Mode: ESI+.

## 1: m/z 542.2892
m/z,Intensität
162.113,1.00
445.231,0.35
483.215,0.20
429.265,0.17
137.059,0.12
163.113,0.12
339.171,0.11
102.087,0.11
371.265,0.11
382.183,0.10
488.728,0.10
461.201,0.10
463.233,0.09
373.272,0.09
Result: Neutral losses: C3H9N to 483.215. Retention 422 s.

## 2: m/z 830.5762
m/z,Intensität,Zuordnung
373.273,1.00,C24H37O3+
355.262,0.96,C24H35O2+
424.306,0.45,C24H42NO5+
371.255,0.44,C24H35O3+
426.319,0.38,C24H44NO5+
425.309,0.17,
372.260,0.15,
356.264,0.12,
353.247,0.11,C24H33O2+
391.284,0.11,C24H39O4+
374.276,0.10,
337.248,0.07,
295.143,0.06,
429.263,0.05,
Result: Ion formula probably C48H80NO10+. This ion alone may not settle the call. Confidence 0.77. Retention 424 s.

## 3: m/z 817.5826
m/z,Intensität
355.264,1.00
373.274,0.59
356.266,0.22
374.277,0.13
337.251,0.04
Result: The ion is C48H81O10+. Retention 425 s.

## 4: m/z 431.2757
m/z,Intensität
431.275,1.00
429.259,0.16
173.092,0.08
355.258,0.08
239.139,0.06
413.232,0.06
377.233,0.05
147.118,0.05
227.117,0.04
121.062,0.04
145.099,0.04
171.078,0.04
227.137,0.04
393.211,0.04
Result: Ion formula probably C24H40NaO5+. Retention 429 s.

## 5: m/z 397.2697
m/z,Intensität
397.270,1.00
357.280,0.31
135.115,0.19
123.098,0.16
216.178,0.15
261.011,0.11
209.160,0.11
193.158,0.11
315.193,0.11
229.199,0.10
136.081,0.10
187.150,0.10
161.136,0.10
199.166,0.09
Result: Ion formula probably C24H38NaO3+. A better scan would help confirm this. Retention 431 s.

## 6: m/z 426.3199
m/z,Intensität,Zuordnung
355.260,1.00,C24H35O2+
356.262,0.18,
373.268,0.15,
213.161,0.11,C16H21+
245.151,0.10,
227.182,0.09,
107.086,0.08,
147.113,0.08,
199.153,0.08,
261.186,0.07,
159.118,0.07,
374.281,0.07,
119.084,0.06,C9H11+
229.201,0.06,
Result: Tentatively cholic acid, CC(CCC(=O)O)C1CCC2C3C(O)CC4CC(O)CCC4(C)C3CC(O)C12C or a related isomer (C24H40O5, [M+NH4]+). Class: Steroids and steroid derivatives. Confidence 0.70. Retention 435 s.
Chance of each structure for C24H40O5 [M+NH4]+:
Muricholic acid, CC(CCC(=O)O)C1CCC2C3C(O)C(O)C4CC(O)CCC4(C)C3CCC12C 28%
cholic acid, CC(CCC(=O)O)C1CCC2C3C(O)CC4CC(O)CCC4(C)C3CC(O)C12C 15%
CC(CCC(=O)O)C1CC(O)C2C3CCC4CC(O)CCC4(C)C3C(O)CC12C 5%
CC(CCC(=O)O)C1CCC2C3C(O)CC4CC(O)CCC4(C)C3C(O)CC12C 4%
other 48%

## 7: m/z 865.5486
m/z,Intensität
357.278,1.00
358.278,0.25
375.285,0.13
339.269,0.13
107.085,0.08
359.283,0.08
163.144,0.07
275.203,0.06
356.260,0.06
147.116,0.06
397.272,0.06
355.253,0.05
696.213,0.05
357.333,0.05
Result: Fragments with one fitting formula: 147.116 C11H15+, 107.085 C8H11+. Retention 437 s.

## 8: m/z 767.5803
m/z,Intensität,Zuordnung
357.278,1.00,C24H37O2+
358.279,0.30,
215.179,0.12,C16H23+
339.270,0.10,
175.147,0.07,C13H19+
201.165,0.07,
195.137,0.06,C12H19O2+
181.120,0.06,C11H17O2+
275.201,0.06,C18H27O2+
359.279,0.06,C20H39O5+
161.131,0.05,C12H17+
221.152,0.05,C14H21O2+
149.132,0.05,C11H17+
189.163,0.05,C14H21+
Result: Tentatively CC(CCC(=O)OC1CCC2(C)C(CCC3C2CC(O)C2(C)C(C(C)CCC(=O)O)CCC32)C1)C1CCC2C3CCC4CC(O)CCC4(C)C3CC(O)C12C or a related isomer (C48H78O7, [M+H]+). Class: Steroids and steroid derivatives. Confidence 0.52. Retention 441 s.
Chance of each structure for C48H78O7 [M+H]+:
CC(CCC(=O)OC1CCC2(C)C(C1)CC(O)C1C2CCC2(C)C(C(C)CCC(=O)O)CCC12)C1CCC2C3C(O)CC4CC(O)CCC4(C)C3CCC12C 12%
CC(CCC(=O)OC1CCC2(C)C(CCC3C2CC(O)C2(C)C(C(C)CCC(=O)O)CCC32)C1)C1CCC2C3CCC4CC(O)CCC4(C)C3CC(O)C12C 8%
CC(CCC(=O)O)C1CCC2C3C(O)CC4CC(OC(=O)CCC(C)C5CCC6C7CCC8CC(O)CCC8(C)C7CC(O)C56C)CCC4(C)C3CCC12C 3%
CC(CCC(=O)OC1CCC2(C)C(C1)CC(O)C1C2CCC2(C)C(C(C)CCC(=O)O)CCC12)C1CCC2C3CC(O)C4CC(O)CCC4(C)C3CCC12C 3%
CC(CCC(=O)OC1CC2CC(O)CCC2(C)C2CCC3(C)C(C(C)CCC(=O)O)CCC3C12)C1CCC2C3C(O)CC4CC(O)CCC4(C)C3CCC12C 3%
other 71%

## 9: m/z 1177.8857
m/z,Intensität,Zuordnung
357.277,1.00,C24H37O2+
358.278,0.29,
589.297,0.28,
343.168,0.19,
591.312,0.14,
339.266,0.10,
590.310,0.10,
189.159,0.10,C9H21N2O2+
375.288,0.09,
359.285,0.07,
465.219,0.06,
275.202,0.06,
195.138,0.06,C12H19O2+
321.262,0.06,C17H37O5+
Result: Ion formula probably C71H122N2O9P+. Confidence 0.59. Retention 443 s.

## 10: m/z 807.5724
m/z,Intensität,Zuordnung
415.280,1.00,
357.278,0.26,C24H37O2+
149.129,0.21,
180.097,0.16,
408.146,0.15,
418.288,0.15,
628.373,0.14,
415.350,0.14,
414.267,0.14,
339.265,0.14,
416.293,0.13,
435.172,0.13,
328.109,0.13,
452.195,0.13,
Result: Ion formula probably C48H80NaO8+. Confidence 0.52. Retention 443 s.

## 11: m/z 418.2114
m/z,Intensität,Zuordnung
130.064,1.00,C9H8N+
289.154,0.61,C16H21N2O3+
301.152,0.28,C17H21N2O3+
229.133,0.26,C14H17N2O+
290.159,0.12,
230.135,0.08,
273.157,0.08,C16H21N2O2+
131.068,0.07,
271.143,0.06,C16H19N2O2+
134.061,0.04,
302.159,0.04,
291.157,0.03,
Result: Ion C25H28N3O3+, likely [M+H]+ of C25H27N3O3; structure open. Confidence 0.87. Retention 450 s.

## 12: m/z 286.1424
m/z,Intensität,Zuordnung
201.054,1.00,C12H9O3+
135.043,0.40,C8H7O2+
143.049,0.35,C10H7O+
115.054,0.28,C9H7+
202.057,0.27,
171.043,0.21,C11H7O2+
159.042,0.19,
173.057,0.18,
286.145,0.10,C17H20NO3+ (precursor)
144.050,0.09,
113.964,0.07,
145.059,0.07,
136.044,0.06,
181.101,0.05,C14H13+
Result: The ion is C17H20NO3+. Class: Benzodioxoles. A better scan would help confirm this. Confidence 0.98. Retention 455 s.

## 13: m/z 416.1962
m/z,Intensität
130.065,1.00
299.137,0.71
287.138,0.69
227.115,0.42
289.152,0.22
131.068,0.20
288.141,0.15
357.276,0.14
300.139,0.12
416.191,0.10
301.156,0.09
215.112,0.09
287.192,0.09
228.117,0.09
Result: Fragments with one fitting formula: 130.065 C9H8N+. Often a marker: 130.065 (indole methylene); isomers are possible. Retention 458 s.

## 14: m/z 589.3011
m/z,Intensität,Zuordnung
180.098,1.00,
301.151,0.54,
343.166,0.49,
344.171,0.39,C19H24N2O4+•
464.217,0.33,
431.247,0.27,C31H31N2+
254.139,0.25,C16H18N2O+•
431.196,0.19,
413.235,0.19,C19H33N4O6+
163.151,0.18,
529.209,0.18,
466.234,0.18,C31H32NO3+
303.166,0.17,C12H23N4O5+
482.209,0.17,C31H30O5+•
Result: Ion C33H41N4O6+, likely [M+H]+ of C33H40N4O6; structure open. Confidence 0.76. Retention 458 s.
Chance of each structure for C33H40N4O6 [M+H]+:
C=CC1=C(C)C(CC2=NC(=Cc3[nH]c(CC4NC(=O)C(C)=C4CC)c(C)c3CCC(=O)O)C(CCC(=O)O)=C2C)NC1=O 26%
other 74%

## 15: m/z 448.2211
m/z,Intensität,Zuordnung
160.075,1.00,C10H10NO+
289.150,0.48,
301.152,0.21,C17H21N2O3+
221.107,0.14,C15H13N2+
147.114,0.12,
331.208,0.11,
273.162,0.11,C21H21+
95.085,0.09,C7H11+
415.261,0.09,
93.071,0.09,
105.071,0.09,
431.299,0.09,
325.129,0.09,
161.076,0.09,
Result: Ion formula probably C26H30N3O4+. A better scan would help confirm this. Confidence 0.75. Retention 461 s.

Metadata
The study covers: Homo sapiens, Rattus norvegicus
Mass spectrometer: maXis
Preparation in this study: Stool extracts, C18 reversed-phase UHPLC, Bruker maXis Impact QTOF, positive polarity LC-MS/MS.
Run details: method: C18 RP-UHPLC, positive mode, Bruker maXis Impact; material: stool
Title: Global Stool Dataset - C18-LC-MS/MS Positive polarity
Tags: Stool
